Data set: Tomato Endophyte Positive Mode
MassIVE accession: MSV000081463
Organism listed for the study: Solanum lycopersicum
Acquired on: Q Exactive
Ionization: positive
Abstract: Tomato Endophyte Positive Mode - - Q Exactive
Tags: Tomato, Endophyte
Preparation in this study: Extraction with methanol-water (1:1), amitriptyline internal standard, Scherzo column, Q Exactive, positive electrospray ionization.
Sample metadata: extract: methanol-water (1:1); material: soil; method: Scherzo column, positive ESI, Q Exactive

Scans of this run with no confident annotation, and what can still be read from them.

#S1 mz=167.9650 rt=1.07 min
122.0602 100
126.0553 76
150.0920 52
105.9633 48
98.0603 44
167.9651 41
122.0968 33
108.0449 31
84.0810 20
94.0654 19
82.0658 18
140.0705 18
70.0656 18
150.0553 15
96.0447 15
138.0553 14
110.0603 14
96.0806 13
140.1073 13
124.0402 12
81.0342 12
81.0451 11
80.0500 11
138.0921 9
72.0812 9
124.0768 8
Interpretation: Formula: undetermined. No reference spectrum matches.

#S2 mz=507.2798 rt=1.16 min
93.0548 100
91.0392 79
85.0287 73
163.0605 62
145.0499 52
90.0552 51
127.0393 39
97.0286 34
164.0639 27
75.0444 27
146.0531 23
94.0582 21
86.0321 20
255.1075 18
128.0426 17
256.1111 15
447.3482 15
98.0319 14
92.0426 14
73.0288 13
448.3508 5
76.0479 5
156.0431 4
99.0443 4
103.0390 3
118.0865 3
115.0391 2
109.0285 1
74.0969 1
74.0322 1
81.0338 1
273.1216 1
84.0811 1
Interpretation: Ion C24H43O11+, likely [M+H]+ of C24H42O11; structure open. Confidence 0.72.
Peak assignments: 255.1075 = C9H19O8+ | 163.0605 = C6H11O5+ | 145.0499 = C6H9O4+ | 127.0393 = C6H7O3+ | 97.0286 = C5H5O2+ | 93.0548 = C3H9O3+ | 91.0392 = C3H7O3+ | 85.0287 = C4H5O2+ | 75.0444 = C3H7O2+ | 73.0288 = C3H5O2+

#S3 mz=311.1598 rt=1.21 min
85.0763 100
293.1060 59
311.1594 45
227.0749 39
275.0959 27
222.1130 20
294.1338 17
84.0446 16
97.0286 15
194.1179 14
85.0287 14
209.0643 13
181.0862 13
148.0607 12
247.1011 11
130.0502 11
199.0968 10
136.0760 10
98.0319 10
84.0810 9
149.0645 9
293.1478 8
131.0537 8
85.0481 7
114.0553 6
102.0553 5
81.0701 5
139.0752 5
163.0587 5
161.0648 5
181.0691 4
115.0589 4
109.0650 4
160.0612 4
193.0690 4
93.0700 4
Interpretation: Mass differences fit NH3 to 294.1338. Fragments with one fitting formula: 136.0760 C8H10NO+, 130.0502 C5H8NO3+, 114.0553 C5H8NO2+, 102.0553 C4H8NO2+, 97.0286 C5H5O2+, 85.0763 C4H9N2+, 85.0287 C4H5O2+, 84.0810 C5H10N+, 84.0446 C4H6NO+, 81.0701 C6H9+. Commonly read as 84.0446 (glutamate or glutamine fragment), though other structures fit. Formula: undetermined. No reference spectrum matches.

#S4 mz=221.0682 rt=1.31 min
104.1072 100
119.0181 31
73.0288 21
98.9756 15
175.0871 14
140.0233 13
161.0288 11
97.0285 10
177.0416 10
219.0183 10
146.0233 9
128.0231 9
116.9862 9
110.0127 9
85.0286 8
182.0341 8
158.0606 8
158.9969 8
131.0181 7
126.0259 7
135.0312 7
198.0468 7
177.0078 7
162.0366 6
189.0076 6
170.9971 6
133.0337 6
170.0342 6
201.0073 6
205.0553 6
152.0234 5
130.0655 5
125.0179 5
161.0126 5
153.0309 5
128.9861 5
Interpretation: Fragments with one fitting formula: 130.0655 C9H8N+, 104.1072 C5H14NO+, 97.0285 C5H5O2+, 85.0286 C4H5O2+, 73.0288 C3H5O2+. Commonly read as 104.1072 (choline), though other structures fit. Formula: undetermined. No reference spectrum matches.

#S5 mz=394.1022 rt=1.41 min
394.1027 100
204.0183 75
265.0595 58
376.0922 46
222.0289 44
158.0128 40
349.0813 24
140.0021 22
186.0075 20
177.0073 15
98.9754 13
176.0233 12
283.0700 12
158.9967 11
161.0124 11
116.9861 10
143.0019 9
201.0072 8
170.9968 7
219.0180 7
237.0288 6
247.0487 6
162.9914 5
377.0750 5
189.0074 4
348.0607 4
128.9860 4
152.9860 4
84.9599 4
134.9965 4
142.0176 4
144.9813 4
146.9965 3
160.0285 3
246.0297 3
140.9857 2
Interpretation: Reads as metal adduct ion. Confidence 0.84.

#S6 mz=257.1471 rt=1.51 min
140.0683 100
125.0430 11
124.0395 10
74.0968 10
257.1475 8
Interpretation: Best ion formula, uncertain: C10H22N2NaO4+. Another ion of the same compound would help confirm this. Confidence 0.75.
Peak assignments: 257.1475 = C10H22N2NaO4+ (precursor) | 140.0683 = C5H11NNaO2+ | 124.0395 = C6H6NO2+ | 74.0968 = C4H12N+

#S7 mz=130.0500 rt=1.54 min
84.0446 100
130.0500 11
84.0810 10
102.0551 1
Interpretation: Ion C5H8NO3+, likely [M+H]+ of C5H7NO3; structure open. Confidence 0.83.
Possible structures for C5H7NO3 [M+H]+ (probability): 4-Oxoproline, O=C1CNC(C(=O)O)C1, p=0.07 | Pyroglutamic acid, O=C1CCC(C(=O)O)N1, p=0.05 | other, p=0.88
Peak assignments: 130.0500 = C5H8NO3+ (precursor) | 84.0446 = C4H6NO+ (CH2O2 lost)

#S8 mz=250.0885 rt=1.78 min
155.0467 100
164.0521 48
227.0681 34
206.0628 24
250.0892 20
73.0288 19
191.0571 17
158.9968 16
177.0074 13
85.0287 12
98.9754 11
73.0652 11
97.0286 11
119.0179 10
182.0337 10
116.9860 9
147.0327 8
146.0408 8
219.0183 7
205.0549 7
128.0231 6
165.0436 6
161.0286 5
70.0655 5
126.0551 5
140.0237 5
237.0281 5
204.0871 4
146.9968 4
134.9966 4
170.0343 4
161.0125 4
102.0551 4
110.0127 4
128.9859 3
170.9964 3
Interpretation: Fragments with one fitting formula: 97.0286 C5H5O2+, 85.0287 C4H5O2+, 73.0652 C4H9O+, 73.0288 C3H5O2+, 70.0655 C4H8N+. Formula: undetermined. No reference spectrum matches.
